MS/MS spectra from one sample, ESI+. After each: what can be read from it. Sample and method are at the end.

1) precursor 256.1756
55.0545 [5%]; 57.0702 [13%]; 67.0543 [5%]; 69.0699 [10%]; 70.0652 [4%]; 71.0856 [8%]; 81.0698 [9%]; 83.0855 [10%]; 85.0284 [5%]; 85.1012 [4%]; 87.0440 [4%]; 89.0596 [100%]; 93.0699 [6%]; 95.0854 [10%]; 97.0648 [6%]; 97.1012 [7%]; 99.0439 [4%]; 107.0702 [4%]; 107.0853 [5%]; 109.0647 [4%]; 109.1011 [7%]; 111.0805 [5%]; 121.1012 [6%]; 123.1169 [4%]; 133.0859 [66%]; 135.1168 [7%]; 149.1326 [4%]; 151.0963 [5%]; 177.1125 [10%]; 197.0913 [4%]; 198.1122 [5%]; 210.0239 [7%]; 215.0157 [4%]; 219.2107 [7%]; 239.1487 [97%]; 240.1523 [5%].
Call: Tentatively pentaethylene glycol, OCCOCCOCCOCCOCCO (C10H22O6, [M+NH4]+). Elutes at 0.4 min.
Structure candidates for C10H22O6 [M+NH4]+, most likely first: pentaethylene glycol, OCCOCCOCCOCCOCCO: 0.62; none of these: 0.38
Peak formulas, by exact mass: 55.0545 C4H7+; 57.0702 C4H9+; 67.0543 C5H7+; 69.0699 C5H9+; 71.0856 C5H11+; 81.0698 C6H9+; 83.0855 C6H11+; 85.0284 C4H5O2+; 85.1012 C6H13+; 87.0440 C4H7O2+; 89.0596 C4H9O2+; 93.0699 C7H9+; 95.0854 C7H11+; 97.0648 C6H9O+; 97.1012 C7H13+; 99.0439 C5H7O2+; 107.0702 C4H11O3+; 107.0853 C8H11+; 109.1011 C8H13+; 111.0805 C7H11O+; 121.1012 C9H13+; 123.1169 C9H15+; 133.0859 C6H13O3+; 151.0963 C6H15O4+; 177.1125 C8H17O4+ loss of C2H9NO2; 239.1487 C10H23O6+ loss of NH3

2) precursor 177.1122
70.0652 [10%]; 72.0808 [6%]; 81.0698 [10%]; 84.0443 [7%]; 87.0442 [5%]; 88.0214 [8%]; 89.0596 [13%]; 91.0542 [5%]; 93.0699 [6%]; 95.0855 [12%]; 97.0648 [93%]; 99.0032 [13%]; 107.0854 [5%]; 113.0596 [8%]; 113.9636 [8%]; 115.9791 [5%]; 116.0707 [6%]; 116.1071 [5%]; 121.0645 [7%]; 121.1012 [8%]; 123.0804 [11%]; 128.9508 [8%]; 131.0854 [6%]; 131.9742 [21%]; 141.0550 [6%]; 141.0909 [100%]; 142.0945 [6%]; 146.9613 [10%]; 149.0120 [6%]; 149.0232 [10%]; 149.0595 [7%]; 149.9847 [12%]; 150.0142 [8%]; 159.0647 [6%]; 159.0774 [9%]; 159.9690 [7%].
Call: Likely formula C8H16O4 ([M+H]+, ion C8H17O4+). Elutes at 0.4 min.
Structure candidates for C8H16O4 [M+H]+, most likely first: 1,4-dimethylcyclohexane-1,2,4,5-tetrol, CC1(O)CC(O)C(C)(O)CC1O: 0.15; 2,3,5,6-tetramethyl-1,4-dioxane-2,5-diol, CC1OC(C)(O)C(C)OC1(C)O: 0.11; 2,3-Dihydropyrenophorolic acid, CC(O)CCC(O)CCC(=O)O: 0.07; none of these: 0.67
Peak formulas, by exact mass: 81.0698 C6H9+ loss of C2H8O4; 87.0442 C4H7O2+ loss of C4H10O2; 89.0596 C4H9O2+ loss of C4H8O2; 91.0542 C7H7+ loss of CH10O4; 93.0699 C7H9+ loss of CH8O4; 95.0855 C7H11+ loss of CH6O4; 97.0648 C6H9O+ loss of C2H8O3; 113.0596 C6H9O2+ loss of C2H8O2; 123.0804 C8H11O+ loss of 3 H2O; 141.0909 C8H13O2+ loss of 2 H2O

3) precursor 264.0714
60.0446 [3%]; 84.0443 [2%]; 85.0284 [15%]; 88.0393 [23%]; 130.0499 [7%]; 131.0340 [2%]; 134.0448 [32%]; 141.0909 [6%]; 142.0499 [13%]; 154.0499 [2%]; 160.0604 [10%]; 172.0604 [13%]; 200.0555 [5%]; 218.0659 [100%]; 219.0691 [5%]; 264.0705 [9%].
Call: Tentatively 2-[bis(carboxymethyl)amino]pentanedioic acid, O=C(O)CCC(C(=O)O)N(CC(=O)O)CC(=O)O (C9H13NO8, [M+H]+). Class: Carboxylic acids and derivatives. Elutes at 0.4 min.
Structure candidates for C9H13NO8 [M+H]+, most likely first: 2-[bis(carboxymethyl)amino]pentanedioic acid, O=C(O)CCC(C(=O)O)N(CC(=O)O)CC(=O)O: 0.53; 2-[bis(formyloxymethyl)amino]pentanedioic acid, O=COCN(COC=O)C(CCC(=O)O)C(=O)O: 0.05; none of these: 0.42
Peak formulas, by exact mass: 85.0284 C4H5O2+; 88.0393 C3H6NO2+; 130.0499 C5H8NO3+; 134.0448 C4H8NO4+; 142.0499 C6H8NO3+; 160.0604 C6H10NO4+; 172.0604 C7H10NO4+ loss of C2H4O4; 200.0555 C8H10NO5+ loss of CH2O2 + H2O; 218.0659 C8H12NO6+ loss of CH2O2; 264.0705 precursor

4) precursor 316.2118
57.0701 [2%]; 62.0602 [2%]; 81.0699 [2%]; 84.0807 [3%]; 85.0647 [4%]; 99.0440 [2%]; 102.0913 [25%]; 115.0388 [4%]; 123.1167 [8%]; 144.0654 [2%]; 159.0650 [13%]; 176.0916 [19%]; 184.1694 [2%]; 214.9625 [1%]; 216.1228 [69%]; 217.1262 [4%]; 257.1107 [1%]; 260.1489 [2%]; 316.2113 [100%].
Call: Tentatively COC(=O)CCC(=O)OCCN1C(C)(C)CC(O)CC1(C)C (C16H29NO5, [M+H]+). Elutes at 0.3 min.
Structure candidates for C16H29NO5 [M+H]+, most likely first: COC(=O)CCC(=O)OCCN1C(C)(C)CC(O)CC1(C)C: 0.65; C=C(CC(=O)OC)OOCCN1C(C)(C)CC(O)CC1(C)C: 0.06; COC(=O)CCC(=O)OCCN1C(C)(C)CCC(O)C1(C)C: 0.03; none of these: 0.26
Peak formulas, by exact mass: 84.0807 C5H10N+; 85.0647 C5H9O+; 102.0913 C5H12NO+; 115.0388 C5H7O3+; 123.1167 C9H15+; 159.0650 C7H11O4+; 176.0916 C7H14NO4+; 216.1228 C10H18NO4+; 316.2113 precursor

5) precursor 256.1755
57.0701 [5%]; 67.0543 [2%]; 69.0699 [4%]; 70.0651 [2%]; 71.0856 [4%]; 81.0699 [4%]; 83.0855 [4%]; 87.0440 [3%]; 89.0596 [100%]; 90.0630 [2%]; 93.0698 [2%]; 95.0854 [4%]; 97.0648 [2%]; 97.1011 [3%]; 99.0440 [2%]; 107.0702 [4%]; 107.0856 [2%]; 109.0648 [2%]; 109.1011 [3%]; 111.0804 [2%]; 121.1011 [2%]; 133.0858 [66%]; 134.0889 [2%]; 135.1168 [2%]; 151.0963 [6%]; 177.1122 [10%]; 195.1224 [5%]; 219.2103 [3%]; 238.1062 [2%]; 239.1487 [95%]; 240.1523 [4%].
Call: Likely pentaethylene glycol, OCCOCCOCCOCCOCCO (C10H22O6, [M+NH4]+). Class: Organooxygen compounds. Elutes at 0.6 min.
Structure candidates for C10H22O6 [M+NH4]+, most likely first: pentaethylene glycol, OCCOCCOCCOCCOCCO: 0.89; none of these: 0.11
Peak formulas, by exact mass: 57.0701 C4H9+; 89.0596 C4H9O2+; 133.0858 C6H13O3+; 151.0963 C6H15O4+; 177.1122 C8H17O4+ loss of C2H9NO2; 195.1224 C8H19O5+ loss of C2H7NO; 239.1487 C10H23O6+ loss of NH3

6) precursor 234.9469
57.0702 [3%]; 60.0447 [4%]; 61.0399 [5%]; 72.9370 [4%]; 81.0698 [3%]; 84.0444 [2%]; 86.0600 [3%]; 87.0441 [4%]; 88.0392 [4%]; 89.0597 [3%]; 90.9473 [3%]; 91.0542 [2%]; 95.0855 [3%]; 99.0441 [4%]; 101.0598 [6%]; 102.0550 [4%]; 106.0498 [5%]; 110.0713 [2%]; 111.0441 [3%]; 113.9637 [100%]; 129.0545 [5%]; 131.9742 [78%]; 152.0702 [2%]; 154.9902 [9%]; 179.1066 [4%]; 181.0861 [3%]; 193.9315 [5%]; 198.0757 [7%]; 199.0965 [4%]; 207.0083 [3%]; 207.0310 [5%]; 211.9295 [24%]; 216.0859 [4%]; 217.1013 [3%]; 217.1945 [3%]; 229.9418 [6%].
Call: Probably not a sample metabolite as such: iron adduct ion, FeC4H7N2O4S+. Elutes at 0.4 min.

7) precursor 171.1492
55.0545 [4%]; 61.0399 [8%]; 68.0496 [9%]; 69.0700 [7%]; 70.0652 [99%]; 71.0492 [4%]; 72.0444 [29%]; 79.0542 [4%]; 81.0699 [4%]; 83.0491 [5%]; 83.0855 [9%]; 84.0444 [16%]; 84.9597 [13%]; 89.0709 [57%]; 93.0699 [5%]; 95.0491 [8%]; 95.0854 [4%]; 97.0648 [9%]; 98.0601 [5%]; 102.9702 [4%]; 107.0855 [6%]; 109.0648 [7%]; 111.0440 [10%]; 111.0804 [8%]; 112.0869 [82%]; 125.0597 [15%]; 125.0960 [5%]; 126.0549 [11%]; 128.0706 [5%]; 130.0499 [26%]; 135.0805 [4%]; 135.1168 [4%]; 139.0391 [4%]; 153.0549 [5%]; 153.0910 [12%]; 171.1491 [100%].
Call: Likely formula C9H18N2O ([M+H]+, ion C9H19N2O+). Elutes at 0.4 min.
Peak formulas, by exact mass: 55.0545 C4H7+; 68.0496 C4H6N+; 69.0700 C5H9+; 70.0652 C4H8N+; 71.0492 C4H7O+; 72.0444 C3H6NO+ loss of C6H13N; 83.0491 C5H7O+ loss of C4H12N2; 83.0855 C6H11+ loss of C3H8N2O; 84.0444 C4H6NO+ loss of C5H13N; 89.0709 C3H9N2O+ loss of C6H10; 93.0699 C7H9+ loss of C2H10N2O; 97.0648 C6H9O+ loss of C3H10N2; 98.0601 C5H8NO+ loss of C4H11N; 107.0855 C8H11+ loss of CH8N2O; 111.0804 C7H11O+ loss of C2H8N2; 125.0960 C8H13O+ loss of CH6N2; 171.1491 precursor

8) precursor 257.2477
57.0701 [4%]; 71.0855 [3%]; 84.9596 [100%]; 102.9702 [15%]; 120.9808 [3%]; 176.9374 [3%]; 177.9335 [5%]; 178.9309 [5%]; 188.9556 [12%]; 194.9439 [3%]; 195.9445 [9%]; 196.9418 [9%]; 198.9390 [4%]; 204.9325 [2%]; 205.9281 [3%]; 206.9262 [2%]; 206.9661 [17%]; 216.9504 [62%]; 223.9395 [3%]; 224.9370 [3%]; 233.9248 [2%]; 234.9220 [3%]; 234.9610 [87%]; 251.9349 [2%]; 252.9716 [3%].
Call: Ion formula probably C16H33O2+. This scan alone may not settle the call. Much of the strong signal is not assigned to this ion. Elutes at 0.2 min.

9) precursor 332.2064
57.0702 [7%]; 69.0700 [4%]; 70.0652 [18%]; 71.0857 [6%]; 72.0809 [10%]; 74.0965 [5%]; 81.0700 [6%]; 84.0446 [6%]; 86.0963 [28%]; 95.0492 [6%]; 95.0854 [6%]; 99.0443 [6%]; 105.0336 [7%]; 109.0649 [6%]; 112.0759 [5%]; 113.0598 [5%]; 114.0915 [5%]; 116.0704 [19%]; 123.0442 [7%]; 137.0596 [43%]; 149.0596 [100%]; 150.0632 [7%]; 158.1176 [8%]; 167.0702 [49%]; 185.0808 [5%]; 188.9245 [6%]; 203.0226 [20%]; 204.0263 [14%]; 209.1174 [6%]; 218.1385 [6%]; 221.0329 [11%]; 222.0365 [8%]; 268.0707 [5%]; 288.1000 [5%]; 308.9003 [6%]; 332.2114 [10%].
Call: Ion formula probably C16H30NO6+. Elutes at 0.6 min.
Peak formulas, by exact mass: 57.0702 C4H9+; 69.0700 C5H9+; 70.0652 C4H8N+; 71.0857 C5H11+; 72.0809 C4H10N+; 74.0965 C4H12N+; 81.0700 C6H9+; 84.0446 C4H6NO+; 86.0963 C5H12N+; 95.0492 C6H7O+; 95.0854 C7H11+; 99.0443 C5H7O2+; 105.0336 C7H5O+; 109.0649 C7H9O+; 112.0759 C6H10NO+; 113.0598 C6H9O2+; 114.0915 C6H12NO+; 116.0704 C5H10NO2+; 123.0442 C7H7O2+; 137.0596 C8H9O2+; 149.0596 C9H9O2+; 158.1176 C8H16NO2+; 167.0702 C9H11O3+; 185.0808 C9H13O4+; 218.1385 C10H20NO4+

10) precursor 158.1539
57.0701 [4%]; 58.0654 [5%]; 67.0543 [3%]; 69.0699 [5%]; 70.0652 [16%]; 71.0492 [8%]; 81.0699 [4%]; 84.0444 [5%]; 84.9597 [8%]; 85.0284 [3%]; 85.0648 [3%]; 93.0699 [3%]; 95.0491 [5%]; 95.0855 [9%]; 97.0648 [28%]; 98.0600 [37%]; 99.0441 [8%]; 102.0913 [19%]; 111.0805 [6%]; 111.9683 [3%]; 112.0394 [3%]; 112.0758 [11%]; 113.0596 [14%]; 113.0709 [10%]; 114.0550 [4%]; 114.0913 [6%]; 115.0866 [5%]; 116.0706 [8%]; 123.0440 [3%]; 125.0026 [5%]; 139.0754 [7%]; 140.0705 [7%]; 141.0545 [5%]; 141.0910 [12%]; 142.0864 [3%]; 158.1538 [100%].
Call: Likely formula C9H19NO ([M+H]+, ion C9H20NO+). Elutes at 0.4 min.

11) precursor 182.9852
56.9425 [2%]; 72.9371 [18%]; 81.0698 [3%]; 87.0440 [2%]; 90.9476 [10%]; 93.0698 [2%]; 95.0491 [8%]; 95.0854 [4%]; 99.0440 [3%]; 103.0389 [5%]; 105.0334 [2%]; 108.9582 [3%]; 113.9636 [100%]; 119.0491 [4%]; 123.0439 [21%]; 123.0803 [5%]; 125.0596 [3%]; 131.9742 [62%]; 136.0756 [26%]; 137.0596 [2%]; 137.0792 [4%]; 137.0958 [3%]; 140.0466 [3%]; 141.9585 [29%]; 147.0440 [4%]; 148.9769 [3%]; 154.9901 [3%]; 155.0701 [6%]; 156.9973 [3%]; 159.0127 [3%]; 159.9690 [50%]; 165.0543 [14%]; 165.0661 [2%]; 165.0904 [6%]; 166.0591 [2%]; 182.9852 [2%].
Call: Probably not a sample metabolite as such: iron adduct ion, FeC5H7N2O2+. This scan alone may not settle the call. Elutes at 0.5 min.

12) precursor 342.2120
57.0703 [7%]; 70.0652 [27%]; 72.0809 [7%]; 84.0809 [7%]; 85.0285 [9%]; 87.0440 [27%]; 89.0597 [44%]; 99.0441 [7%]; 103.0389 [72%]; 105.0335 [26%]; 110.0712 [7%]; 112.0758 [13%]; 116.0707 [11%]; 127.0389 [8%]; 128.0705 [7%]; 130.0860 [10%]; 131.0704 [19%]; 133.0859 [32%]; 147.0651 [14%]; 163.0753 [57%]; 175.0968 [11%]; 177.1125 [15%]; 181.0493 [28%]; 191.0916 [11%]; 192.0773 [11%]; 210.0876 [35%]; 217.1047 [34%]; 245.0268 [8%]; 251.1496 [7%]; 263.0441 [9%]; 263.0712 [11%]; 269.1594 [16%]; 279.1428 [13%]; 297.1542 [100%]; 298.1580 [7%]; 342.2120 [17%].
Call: Ion formula probably C14H32NO8+. Elutes at 0.5 min.
Peak formulas, by exact mass: 57.0703 C4H9+; 85.0285 C4H5O2+; 87.0440 C4H7O2+; 89.0597 C4H9O2+; 99.0441 C5H7O2+; 103.0389 C4H7O3+; 105.0335 C7H5O+; 127.0389 C6H7O3+; 131.0704 C6H11O3+; 133.0859 C6H13O3+; 147.0651 C6H11O4+; 163.0753 C10H11O2+; 175.0968 C8H15O4+; 177.1125 C8H17O4+; 181.0493 C9H9O4+; 251.1496 C11H23O6+ loss of C3H9NO2; 269.1594 C11H25O7+ loss of C3H7NO; 279.1428 C12H23O7+ loss of C2H9NO; 297.1542 C12H25O8+ loss of C2H7N; 342.2120 precursor

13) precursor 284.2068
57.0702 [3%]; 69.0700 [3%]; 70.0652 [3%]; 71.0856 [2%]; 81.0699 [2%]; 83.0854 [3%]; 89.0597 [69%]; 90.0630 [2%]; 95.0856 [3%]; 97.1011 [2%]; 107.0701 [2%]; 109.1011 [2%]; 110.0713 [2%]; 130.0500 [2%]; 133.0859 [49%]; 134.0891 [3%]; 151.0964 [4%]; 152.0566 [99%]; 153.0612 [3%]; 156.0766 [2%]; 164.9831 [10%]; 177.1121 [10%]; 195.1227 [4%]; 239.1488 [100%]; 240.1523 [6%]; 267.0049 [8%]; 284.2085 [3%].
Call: Ion formula probably C12H30NO6+. Elutes at 0.4 min.
Structure candidates for C12H26O6 [M+NH4]+, most likely first: 3,6,9,12,15-Pentaoxaheptadecan-1-ol, CCOCCOCCOCCOCCOCCO: 0.26; none of these: 0.74
Peak formulas, by exact mass: 89.0597 C4H9O2+; 133.0859 C6H13O3+; 195.1227 C8H19O5+ loss of C4H11NO; 239.1488 C10H23O6+ loss of C2H7N; 284.2085 precursor

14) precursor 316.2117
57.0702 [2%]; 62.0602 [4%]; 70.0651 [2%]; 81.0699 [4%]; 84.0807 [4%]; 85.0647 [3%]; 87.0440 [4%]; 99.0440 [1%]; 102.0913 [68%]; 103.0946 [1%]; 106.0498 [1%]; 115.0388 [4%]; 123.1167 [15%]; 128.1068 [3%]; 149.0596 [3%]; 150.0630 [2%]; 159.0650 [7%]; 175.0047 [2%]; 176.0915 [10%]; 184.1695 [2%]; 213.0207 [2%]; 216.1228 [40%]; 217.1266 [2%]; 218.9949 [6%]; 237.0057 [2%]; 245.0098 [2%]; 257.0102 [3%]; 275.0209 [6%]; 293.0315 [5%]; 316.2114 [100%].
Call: Tentatively COC(=O)CCC(=O)OCCN1C(C)(C)CC(O)CC1(C)C (C16H29NO5, [M+H]+). Class: Fatty Acyls. Elutes at 0.5 min.
Structure candidates for C16H29NO5 [M+H]+, most likely first: COC(=O)CCC(=O)OCCN1C(C)(C)CC(O)CC1(C)C: 0.59; C=C(CC(=O)OC)OOCCN1C(C)(C)CC(O)CC1(C)C: 0.07; COC(=O)CCC(=O)OCCN1C(C)(C)CCC(O)C1(C)C: 0.05; none of these: 0.29
Peak formulas, by exact mass: 62.0602 C2H8NO+; 81.0699 C6H9+; 84.0807 C5H10N+; 85.0647 C5H9O+; 87.0440 C4H7O2+; 102.0913 C5H12NO+; 115.0388 C5H7O3+; 123.1167 C9H15+; 128.1068 C7H14NO+; 149.0596 C9H9O2+; 159.0650 C7H11O4+; 176.0915 C7H14NO4+; 216.1228 C10H18NO4+; 316.2114 precursor

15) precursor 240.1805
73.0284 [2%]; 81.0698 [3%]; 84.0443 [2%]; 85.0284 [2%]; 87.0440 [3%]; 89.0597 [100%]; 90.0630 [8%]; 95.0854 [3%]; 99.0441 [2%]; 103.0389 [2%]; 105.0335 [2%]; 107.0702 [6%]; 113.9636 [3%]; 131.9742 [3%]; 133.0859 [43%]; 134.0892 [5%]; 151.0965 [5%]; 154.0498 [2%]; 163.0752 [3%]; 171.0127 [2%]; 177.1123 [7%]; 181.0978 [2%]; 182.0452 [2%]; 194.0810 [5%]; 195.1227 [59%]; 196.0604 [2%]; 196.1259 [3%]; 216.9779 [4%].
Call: Likely 3,6,9,12-Tetraoxatetradecan-1-ol, CCOCCOCCOCCOCCO (C10H22O5, [M+NH4]+). Class: Organooxygen compounds. Elutes at 0.4 min.
Structure candidates for C10H22O5 [M+NH4]+, most likely first: 3,6,9,12-Tetraoxatetradecan-1-ol, CCOCCOCCOCCOCCO: 0.74; none of these: 0.26
Peak formulas, by exact mass: 89.0597 C4H9O2+; 107.0702 C4H11O3+; 151.0965 C6H15O4+ loss of C4H11NO; 177.1123 C8H17O4+ loss of C2H9NO; 195.1227 C8H19O5+ loss of C2H7N

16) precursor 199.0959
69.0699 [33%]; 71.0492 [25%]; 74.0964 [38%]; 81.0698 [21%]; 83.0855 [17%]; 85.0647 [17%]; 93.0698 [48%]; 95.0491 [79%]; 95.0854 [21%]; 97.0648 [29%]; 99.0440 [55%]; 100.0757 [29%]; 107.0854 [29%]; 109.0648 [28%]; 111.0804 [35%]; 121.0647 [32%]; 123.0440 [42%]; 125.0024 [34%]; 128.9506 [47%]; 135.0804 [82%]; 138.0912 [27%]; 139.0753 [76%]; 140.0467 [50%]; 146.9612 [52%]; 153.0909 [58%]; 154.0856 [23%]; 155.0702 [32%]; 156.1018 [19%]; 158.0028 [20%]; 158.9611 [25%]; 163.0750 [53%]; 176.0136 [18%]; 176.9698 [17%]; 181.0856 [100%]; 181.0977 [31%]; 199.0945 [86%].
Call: Precursor loses H2O to 181.0856, CH2O2 to 153.0909, C2H4O2 to 139.0753, CH2O2 + H2O to 135.0804. By mass alone: 155.0702 C8H11O3+, 139.0753 C8H11O2+, 138.0912 C8H12NO+, 135.0804 C9H11O+, 123.0440 C7H7O2+, 121.0647 C8H9O+, 111.0804 C7H11O+, 109.0648 C7H9O+, 107.0854 C8H11+, 99.0440 C5H7O2+, 97.0648 C6H9O+, 95.0854 C7H11+, 95.0491 C6H7O+, 93.0698 C7H9+, 85.0647 C5H9O+, 83.0855 C6H11+, 81.0698 C6H9+, 71.0492 C4H7O+, 69.0699 C5H9+. Elutes at 0.6 min.

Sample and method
Acquired on: Q Exactive
Preparation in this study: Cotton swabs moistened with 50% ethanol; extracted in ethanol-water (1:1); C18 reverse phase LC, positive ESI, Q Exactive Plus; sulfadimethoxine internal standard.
Run details: run type: pooled QC; method: C18 positive ESI Q Exactive Plus
Title: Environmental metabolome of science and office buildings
